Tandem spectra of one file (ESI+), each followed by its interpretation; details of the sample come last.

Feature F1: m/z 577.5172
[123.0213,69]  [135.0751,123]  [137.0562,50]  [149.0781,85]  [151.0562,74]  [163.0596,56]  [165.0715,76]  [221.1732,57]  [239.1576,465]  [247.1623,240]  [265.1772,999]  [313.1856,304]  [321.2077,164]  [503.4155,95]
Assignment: The ion is C37H69O4+. This scan alone may not settle the call. Much of the strong signal is not assigned to this ion. Retention 23.2 min.

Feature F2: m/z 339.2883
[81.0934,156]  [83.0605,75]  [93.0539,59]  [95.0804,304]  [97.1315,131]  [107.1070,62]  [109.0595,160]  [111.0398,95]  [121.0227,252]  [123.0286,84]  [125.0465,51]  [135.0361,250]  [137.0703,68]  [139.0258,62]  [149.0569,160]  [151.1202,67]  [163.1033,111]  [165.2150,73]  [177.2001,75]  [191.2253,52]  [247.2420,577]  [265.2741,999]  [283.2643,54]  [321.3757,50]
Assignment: The ion is C21H39O3+. This scan alone may not settle the call. Retention 23.3 min.

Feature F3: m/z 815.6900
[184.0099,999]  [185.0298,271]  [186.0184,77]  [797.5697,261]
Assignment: Best ion formula, uncertain: C47H94N2O6P+. The selected precursor is its M+2 isotope peak. Retention 23.4 min.

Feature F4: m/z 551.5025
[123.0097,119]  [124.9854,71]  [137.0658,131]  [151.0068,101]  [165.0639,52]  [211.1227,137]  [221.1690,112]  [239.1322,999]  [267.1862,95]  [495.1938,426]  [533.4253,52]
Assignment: The ion is C35H67O4+. This scan alone may not settle the call. Much of the strong signal is not assigned to this ion. Retention 23.1 min.

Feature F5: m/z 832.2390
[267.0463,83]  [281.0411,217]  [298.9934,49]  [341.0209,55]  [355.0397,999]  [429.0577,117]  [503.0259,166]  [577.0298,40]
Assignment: Likely siloxane background ion. This scan alone may not settle the call. Retention 23.4 min.

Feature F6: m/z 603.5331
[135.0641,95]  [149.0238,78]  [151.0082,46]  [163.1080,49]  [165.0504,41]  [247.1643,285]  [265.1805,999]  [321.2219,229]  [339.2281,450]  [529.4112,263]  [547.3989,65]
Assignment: The ion is C39H71O4+. This scan alone may not settle the call. Retention 23.3 min.

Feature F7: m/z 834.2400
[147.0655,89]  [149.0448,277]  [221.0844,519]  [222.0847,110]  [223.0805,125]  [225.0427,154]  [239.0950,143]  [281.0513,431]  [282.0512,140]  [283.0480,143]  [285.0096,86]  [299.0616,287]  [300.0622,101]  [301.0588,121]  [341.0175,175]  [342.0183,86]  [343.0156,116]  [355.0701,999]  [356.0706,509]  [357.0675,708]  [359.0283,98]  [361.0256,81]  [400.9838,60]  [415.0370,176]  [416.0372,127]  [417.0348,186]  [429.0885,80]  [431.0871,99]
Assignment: Fragments with one fitting formula: 149.0448 C5H9O5+, 147.0655 C6H11O4+. Retention 23.4 min.

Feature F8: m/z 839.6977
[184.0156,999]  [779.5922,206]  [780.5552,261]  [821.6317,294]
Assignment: Likely the lipid SM 44:3;O2 (C49H95N2O6P, [M+H]+). This scan alone may not settle the call. Retention 23.3 min.
Peaks: m/z 184.0156 C7H7NO3P+

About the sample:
Organism or sample type: Homo sapiens
MS platform: LTQ Velos ETD
Sample: material: blood plasma; clinical group: undiagnosed disease network participant (proband or relative); method: LC-MS/MS lipidomics, positive mode
Dataset: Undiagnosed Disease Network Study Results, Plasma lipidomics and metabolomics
